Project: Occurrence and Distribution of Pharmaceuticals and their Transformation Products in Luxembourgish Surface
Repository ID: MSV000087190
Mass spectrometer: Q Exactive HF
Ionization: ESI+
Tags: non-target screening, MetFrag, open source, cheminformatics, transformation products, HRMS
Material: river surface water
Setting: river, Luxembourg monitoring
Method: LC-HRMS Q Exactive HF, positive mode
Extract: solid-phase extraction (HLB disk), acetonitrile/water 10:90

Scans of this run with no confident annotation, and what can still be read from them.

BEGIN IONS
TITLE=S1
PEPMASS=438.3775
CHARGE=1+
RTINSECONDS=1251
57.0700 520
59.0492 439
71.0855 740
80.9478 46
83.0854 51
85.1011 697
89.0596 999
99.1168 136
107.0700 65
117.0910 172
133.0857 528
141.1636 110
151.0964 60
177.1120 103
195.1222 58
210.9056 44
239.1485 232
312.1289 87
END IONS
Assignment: C23H52NO6+; most likely C23H48O6 as [M+NH4]+. No structure assigned. Likely class: Organooxygen compounds. Estimated probability 0.88.
Peak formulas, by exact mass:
57.0700 C4H9+
59.0492 C3H7O+
71.0855 C5H11+
83.0854 C6H11+
85.1011 C6H13+
99.1168 C7H15+
107.0700 C4H11O3+
117.0910 C6H13O2+
141.1636 C10H21+
151.0964 C6H15O4+
195.1222 C8H19O5+
239.1485 C10H23O6+ (C13H29N lost)
Candidates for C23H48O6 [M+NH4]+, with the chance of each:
2-[2-[2-[2-(2-tridecoxyethoxy)ethoxy]ethoxy]ethoxy]ethanol, CCCCCCCCCCCCCOCCOCCOCCOCCOCCO 0.30
CCCCCCCCCCCC(C)OCCOCCOCCOCCOCCO (in silico) 0.07
something else 0.63

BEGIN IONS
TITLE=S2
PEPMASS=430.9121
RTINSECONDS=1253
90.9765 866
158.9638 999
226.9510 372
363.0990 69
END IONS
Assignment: Reads as inorganic or metal-containing ion. Estimated probability 0.80.

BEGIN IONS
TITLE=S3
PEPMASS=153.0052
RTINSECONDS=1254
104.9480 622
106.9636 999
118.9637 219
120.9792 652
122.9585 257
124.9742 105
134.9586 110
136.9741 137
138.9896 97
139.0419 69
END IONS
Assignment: Reads as inorganic or metal-containing ion. Estimated probability 0.80.

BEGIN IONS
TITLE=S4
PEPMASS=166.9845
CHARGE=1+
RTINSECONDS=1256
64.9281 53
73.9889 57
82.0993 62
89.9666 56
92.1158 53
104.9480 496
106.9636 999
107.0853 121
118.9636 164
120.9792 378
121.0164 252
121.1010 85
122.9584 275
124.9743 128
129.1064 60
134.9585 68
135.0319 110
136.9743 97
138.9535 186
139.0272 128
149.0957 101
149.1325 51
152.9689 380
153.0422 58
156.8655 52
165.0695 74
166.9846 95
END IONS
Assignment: Reads as inorganic or metal-containing ion. Estimated probability 0.80.

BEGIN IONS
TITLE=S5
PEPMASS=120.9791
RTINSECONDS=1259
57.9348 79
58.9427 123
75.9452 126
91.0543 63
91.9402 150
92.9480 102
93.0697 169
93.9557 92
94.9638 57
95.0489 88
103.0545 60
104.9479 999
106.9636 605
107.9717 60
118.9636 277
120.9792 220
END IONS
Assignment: Reads as inorganic or metal-containing ion. Estimated probability 0.80.

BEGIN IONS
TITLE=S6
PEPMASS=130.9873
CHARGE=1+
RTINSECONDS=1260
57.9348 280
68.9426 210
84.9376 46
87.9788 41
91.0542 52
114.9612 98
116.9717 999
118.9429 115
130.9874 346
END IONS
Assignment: Reads as inorganic or metal-containing ion. Estimated probability 0.80.

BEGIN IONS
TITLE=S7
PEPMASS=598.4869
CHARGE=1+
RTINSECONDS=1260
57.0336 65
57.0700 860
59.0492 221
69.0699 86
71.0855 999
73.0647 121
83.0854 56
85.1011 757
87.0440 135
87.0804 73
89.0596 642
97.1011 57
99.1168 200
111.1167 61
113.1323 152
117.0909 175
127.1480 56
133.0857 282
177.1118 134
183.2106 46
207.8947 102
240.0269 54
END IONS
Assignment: [M+NH4]+ of C31H64O9; a weak lead is CCCCCCCCCCCCCCCOCCOCCOCCOCCOCCOCCOCCOCCO or something close to it. Likely class: Organooxygen compounds. Estimated probability 0.62.
Peak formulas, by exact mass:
57.0336 C3H5O+
57.0700 C4H9+
59.0492 C3H7O+
69.0699 C5H9+
71.0855 C5H11+
73.0647 C4H9O+
83.0854 C6H11+
85.1011 C6H13+
87.0440 C4H7O2+
87.0804 C5H11O+
97.1011 C7H13+
99.1168 C7H15+
111.1167 C8H15+
113.1323 C8H17+
117.0909 C6H13O2+
127.1480 C9H19+
183.2106 C13H27+
Candidates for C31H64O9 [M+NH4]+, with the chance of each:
CCCCCCCCCCCCCCCOCCOCCOCCOCCOCCOCCOCCOCCO 0.62
something else 0.38

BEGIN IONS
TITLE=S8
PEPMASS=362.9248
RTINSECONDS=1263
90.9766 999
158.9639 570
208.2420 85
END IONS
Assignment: Reads as salt cluster ion (C5H5O10Na6+). Estimated probability 0.94.

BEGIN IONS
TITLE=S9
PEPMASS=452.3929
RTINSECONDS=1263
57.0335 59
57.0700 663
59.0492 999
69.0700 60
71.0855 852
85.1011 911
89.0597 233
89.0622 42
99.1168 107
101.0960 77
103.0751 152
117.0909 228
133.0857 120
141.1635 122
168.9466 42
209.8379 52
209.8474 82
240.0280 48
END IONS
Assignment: [M+NH4]+ of C24H50O6; a weak lead is CCCCCCCCCCCCCCOCCOCCOCCOCCOCCO or something close to it. Likely class: Organooxygen compounds. Estimated probability 0.51.
Peak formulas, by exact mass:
57.0335 C3H5O+
57.0700 C4H9+
59.0492 C3H7O+
69.0700 C5H9+
71.0855 C5H11+
85.1011 C6H13+
99.1168 C7H15+
101.0960 C6H13O+
103.0751 C5H11O2+
117.0909 C6H13O2+
141.1635 C10H21+
Candidates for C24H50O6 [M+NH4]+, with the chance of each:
CCCCCCCCCCCCCCOCCOCCOCCOCCOCCO 0.35
something else 0.65

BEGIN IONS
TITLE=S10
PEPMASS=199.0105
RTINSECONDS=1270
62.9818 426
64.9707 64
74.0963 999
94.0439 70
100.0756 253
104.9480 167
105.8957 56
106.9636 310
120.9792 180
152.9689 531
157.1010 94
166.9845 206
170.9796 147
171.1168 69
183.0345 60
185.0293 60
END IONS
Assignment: Reads as inorganic or metal-containing ion. Estimated probability 0.80.

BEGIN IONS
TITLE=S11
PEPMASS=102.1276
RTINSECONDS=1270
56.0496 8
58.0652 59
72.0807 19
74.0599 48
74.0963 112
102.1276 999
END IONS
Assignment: Likely Triethylamine, CCN(CC)CC (C6H15N, [M+H]+). Likely class: Organonitrogen compounds. Estimated probability 0.76.
Peak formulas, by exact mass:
58.0652 C3H8N+ (C3H8 lost)
72.0807 C4H10N+ (C2H6 lost)
74.0963 C4H12N+ (C2H4 lost)
102.1276 precursor
Candidates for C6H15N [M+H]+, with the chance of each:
Triethylamine, CCN(CC)CC 0.76
something else 0.24

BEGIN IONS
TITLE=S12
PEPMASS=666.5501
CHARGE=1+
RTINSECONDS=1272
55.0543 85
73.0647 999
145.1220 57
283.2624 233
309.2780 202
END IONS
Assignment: [M+NH4]+ of C36H72O9; a weak lead is CCCCCCCCCCCCCCCC(=O)OCCOCCOCCOCCOCCOCCOCCOCCCCCC or something close to it. This scan alone may not settle the call. Estimated probability 0.51.
Peak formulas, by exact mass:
55.0543 C4H7+
73.0647 C4H9O+
145.1220 C8H17O2+
283.2624 C18H35O2+
309.2780 C20H37O2+
Candidates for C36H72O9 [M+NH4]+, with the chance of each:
CCCCCCCCCCCCCCCC(=O)OCCOCCOCCOCCOCCOCCOCCOCCCCCC 0.51
something else 0.49

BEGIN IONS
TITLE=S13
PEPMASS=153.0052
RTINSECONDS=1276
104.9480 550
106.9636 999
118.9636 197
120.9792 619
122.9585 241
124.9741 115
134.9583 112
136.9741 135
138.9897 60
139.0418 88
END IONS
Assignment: Reads as inorganic or metal-containing ion. Estimated probability 0.80.

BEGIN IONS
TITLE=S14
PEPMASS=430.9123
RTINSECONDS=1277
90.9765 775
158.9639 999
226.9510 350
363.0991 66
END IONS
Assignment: Reads as inorganic or metal-containing ion. Estimated probability 0.80.

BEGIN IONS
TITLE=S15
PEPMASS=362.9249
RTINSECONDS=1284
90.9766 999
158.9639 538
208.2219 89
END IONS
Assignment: Reads as salt cluster ion (C5H5O10Na6+). This scan alone may not settle the call. Estimated probability 0.92.

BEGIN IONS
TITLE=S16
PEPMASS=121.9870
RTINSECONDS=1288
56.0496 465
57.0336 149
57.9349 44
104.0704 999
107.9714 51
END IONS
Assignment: Reads as inorganic or metal-containing ion. This scan alone may not settle the call. Estimated probability 0.62.
